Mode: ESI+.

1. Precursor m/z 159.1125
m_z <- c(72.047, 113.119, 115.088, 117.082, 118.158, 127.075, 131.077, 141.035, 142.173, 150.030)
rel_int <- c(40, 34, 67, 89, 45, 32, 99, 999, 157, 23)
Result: Composition C7H15N2O2+; not identified further. This scan alone may not settle the call. Some main peaks are unassigned, so the spectrum may be mixed. Retention 434 s. Energy setting: 35.

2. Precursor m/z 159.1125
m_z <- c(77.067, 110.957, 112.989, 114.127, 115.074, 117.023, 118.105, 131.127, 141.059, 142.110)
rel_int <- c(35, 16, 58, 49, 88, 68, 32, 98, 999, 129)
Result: Composition C7H15N2O2+; not identified further. This scan alone may not settle the call. Some main peaks are unassigned, so the spectrum may be mixed. Retention 436 s. Energy setting: 35.

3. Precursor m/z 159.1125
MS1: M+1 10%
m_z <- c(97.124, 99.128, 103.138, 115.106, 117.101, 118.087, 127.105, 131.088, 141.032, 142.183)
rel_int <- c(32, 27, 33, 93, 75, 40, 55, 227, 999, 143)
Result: Composition C7H15N2O2+; not identified further. This scan alone may not settle the call. Some main peaks are unassigned, so the spectrum may be mixed. Retention 437 s. Energy setting: 35.

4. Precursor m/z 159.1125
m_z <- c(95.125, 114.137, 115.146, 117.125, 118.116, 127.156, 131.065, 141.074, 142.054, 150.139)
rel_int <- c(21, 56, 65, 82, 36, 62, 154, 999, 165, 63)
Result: Composition C7H15N2O2+; not identified further. This scan alone may not settle the call. Some main peaks are unassigned, so the spectrum may be mixed. Retention 439 s. Energy setting: 35.

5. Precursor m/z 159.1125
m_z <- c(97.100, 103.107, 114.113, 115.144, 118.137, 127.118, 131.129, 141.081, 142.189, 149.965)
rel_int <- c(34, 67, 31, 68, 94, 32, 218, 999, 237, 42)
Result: Composition C7H15N2O2+; not identified further. This scan alone may not settle the call. Some main peaks are unassigned, so the spectrum may be mixed. Retention 441 s. Energy setting: 35.

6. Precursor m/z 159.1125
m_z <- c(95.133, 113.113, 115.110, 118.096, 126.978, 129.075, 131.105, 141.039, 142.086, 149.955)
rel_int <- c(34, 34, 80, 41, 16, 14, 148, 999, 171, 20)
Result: Composition C7H15N2O2+; not identified further. This scan alone may not settle the call. Some main peaks are unassigned, so the spectrum may be mixed. Retention 444 s. Energy setting: 35.

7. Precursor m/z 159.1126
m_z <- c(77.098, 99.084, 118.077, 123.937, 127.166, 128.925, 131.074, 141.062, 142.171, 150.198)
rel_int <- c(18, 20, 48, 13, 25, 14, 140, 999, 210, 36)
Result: Composition C7H15N2O2+; not identified further. This scan alone may not settle the call. Some main peaks are unassigned, so the spectrum may be mixed. Retention 446 s. Energy setting: 35.

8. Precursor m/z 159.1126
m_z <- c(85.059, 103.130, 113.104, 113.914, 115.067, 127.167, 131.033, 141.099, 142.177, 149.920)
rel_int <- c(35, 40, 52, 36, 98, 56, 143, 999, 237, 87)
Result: Composition C7H15N2O2+; not identified further. This scan alone may not settle the call. Retention 448 s. Energy setting: 35.

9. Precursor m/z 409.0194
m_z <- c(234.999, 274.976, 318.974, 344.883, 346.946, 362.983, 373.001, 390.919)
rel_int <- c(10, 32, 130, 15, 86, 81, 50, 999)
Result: Reads as inorganic or metal-containing ion. This scan alone may not settle the call. (p = 0.78). Retention 486 s. Energy setting: 35.

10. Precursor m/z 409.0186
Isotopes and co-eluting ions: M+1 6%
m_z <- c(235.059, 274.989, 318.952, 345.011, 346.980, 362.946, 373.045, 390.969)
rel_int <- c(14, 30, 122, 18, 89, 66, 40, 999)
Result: Reads as inorganic or metal-containing ion. (p = 0.80). Retention 611 s. Energy setting: 35.

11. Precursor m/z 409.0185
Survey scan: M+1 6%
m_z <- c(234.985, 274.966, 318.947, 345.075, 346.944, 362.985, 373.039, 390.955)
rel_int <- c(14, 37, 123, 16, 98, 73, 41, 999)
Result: Reads as inorganic or metal-containing ion. This scan alone may not settle the call. (p = 0.78). Retention 612 s. Energy setting: 35.

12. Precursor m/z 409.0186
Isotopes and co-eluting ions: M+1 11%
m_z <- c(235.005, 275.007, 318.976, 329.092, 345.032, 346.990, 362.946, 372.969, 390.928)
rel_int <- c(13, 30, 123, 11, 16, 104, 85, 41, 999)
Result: Reads as inorganic or metal-containing ion. (p = 0.80). Retention 615 s. Energy setting: 35.

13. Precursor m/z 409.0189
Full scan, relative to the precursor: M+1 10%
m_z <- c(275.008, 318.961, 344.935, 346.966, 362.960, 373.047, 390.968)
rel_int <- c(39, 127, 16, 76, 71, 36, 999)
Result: Reads as inorganic or metal-containing ion. This scan alone may not settle the call. (p = 0.78). Retention 617 s. Energy setting: 35.

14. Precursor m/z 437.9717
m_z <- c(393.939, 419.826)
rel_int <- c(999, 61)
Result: Reads as inorganic or metal-containing ion. This scan alone may not settle the call. (p = 0.78). Retention 617 s. Energy setting: 35.

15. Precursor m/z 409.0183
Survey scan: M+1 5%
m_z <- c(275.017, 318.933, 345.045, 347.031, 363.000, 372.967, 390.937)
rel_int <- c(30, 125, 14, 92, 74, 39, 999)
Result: Reads as inorganic or metal-containing ion. This scan alone may not settle the call. (p = 0.78). Retention 620 s. Energy setting: 35.

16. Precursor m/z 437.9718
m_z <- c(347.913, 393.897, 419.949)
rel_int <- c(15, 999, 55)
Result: Reads as inorganic or metal-containing ion. This scan alone may not settle the call. (p = 0.78). Retention 620 s. Energy setting: 35.

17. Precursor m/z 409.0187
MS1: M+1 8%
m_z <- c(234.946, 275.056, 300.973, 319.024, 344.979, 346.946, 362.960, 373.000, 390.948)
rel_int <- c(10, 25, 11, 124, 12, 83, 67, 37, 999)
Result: Reads as inorganic or metal-containing ion. (p = 0.80). Retention 621 s. Energy setting: 35.

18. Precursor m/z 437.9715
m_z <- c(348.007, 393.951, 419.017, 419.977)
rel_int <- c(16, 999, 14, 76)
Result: Reads as inorganic or metal-containing ion. (p = 0.65). Retention 622 s. Energy setting: 35.

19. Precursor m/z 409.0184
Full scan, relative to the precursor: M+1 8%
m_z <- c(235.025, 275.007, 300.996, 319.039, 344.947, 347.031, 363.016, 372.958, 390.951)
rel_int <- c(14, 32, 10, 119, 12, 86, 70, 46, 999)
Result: Reads as inorganic or metal-containing ion. This scan alone may not settle the call. (p = 0.78). Retention 623 s. Energy setting: 35.

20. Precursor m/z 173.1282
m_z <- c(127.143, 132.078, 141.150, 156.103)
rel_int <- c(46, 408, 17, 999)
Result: Ion C8H17N2O2+, likely [M+H]+ of C8H16N2O2; structure open. (p = 0.81). Retention 690 s. Energy setting: 35.
Peak formulas, by exact mass: m/z 156.103 C8H14NO2+ loss of NH3

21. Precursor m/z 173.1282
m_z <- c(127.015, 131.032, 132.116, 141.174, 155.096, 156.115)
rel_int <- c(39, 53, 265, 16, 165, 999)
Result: Composition C8H17N2O2+; not identified further. This scan alone may not settle the call. Some main peaks are unassigned, so the spectrum may be mixed. Retention 692 s. Energy setting: 35.

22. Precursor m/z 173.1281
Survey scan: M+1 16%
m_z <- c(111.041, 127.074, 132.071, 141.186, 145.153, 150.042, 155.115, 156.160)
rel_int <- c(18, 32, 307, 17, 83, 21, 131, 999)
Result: Composition C8H17N2O2+; not identified further. This scan alone may not settle the call. Some main peaks are unassigned, so the spectrum may be mixed. Retention 694 s. Energy setting: 35.

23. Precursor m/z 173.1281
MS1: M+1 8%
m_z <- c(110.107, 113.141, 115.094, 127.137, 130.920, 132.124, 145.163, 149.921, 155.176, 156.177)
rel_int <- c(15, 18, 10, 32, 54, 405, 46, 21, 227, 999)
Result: Composition C8H17N2O2+; not identified further. This scan alone may not settle the call. Some main peaks are unassigned, so the spectrum may be mixed. Retention 696 s. Energy setting: 35.

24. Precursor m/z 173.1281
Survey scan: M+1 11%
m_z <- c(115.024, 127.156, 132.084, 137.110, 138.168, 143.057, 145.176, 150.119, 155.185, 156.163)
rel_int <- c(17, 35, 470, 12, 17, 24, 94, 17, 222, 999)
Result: Tentative composition C8H17N2O2+. This scan alone may not settle the call. Some main peaks are unassigned, so the spectrum may be mixed. Retention 697 s. Energy setting: 35.

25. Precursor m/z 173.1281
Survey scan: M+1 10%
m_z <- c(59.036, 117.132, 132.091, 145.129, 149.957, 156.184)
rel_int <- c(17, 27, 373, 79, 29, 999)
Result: Tentative composition C8H17N2O2+. This scan alone may not settle the call. Some main peaks are unassigned, so the spectrum may be mixed. Retention 702 s. Energy setting: 35.

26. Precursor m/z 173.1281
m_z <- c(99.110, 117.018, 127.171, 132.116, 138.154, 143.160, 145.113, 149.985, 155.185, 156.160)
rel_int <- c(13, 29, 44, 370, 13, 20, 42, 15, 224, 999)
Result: Tentative composition C8H17N2O2+. This scan alone may not settle the call. Some main peaks are unassigned, so the spectrum may be mixed. Retention 704 s. Energy setting: 35.

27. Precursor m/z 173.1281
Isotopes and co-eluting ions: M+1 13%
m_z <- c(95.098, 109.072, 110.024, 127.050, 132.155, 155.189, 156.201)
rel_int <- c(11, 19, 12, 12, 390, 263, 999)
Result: Tentative composition C8H17N2O2+. This scan alone may not settle the call. Some main peaks are unassigned, so the spectrum may be mixed. Retention 705 s. Energy setting: 35.

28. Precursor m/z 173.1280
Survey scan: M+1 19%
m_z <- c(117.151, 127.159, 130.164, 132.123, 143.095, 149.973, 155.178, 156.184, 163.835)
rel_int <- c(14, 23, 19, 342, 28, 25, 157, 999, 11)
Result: Tentative composition C8H17N2O2+. This scan alone may not settle the call. Some main peaks are unassigned, so the spectrum may be mixed. Retention 707 s. Energy setting: 35.

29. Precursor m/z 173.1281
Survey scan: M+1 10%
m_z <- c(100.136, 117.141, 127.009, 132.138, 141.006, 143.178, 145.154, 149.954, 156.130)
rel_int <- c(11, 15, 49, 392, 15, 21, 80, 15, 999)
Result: Tentative composition C8H17N2O2+. This scan alone may not settle the call. Some main peaks are unassigned, so the spectrum may be mixed. Retention 709 s. Energy setting: 35.

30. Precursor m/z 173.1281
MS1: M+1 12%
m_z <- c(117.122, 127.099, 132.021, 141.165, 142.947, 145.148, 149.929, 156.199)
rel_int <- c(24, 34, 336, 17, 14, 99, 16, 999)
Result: Tentative composition C8H17N2O2+. This scan alone may not settle the call. Some main peaks are unassigned, so the spectrum may be mixed. Retention 710 s. Energy setting: 35.

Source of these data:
Species named by the depositors: Brassica oleracea var. capitata
Mass spectrometer: LTQ-FT (Thermo Fisher Scientific)
Sample metadata: tissue: leaf; organism: Brassica oleracea var. capitata; cultivar: Kanroku
Title: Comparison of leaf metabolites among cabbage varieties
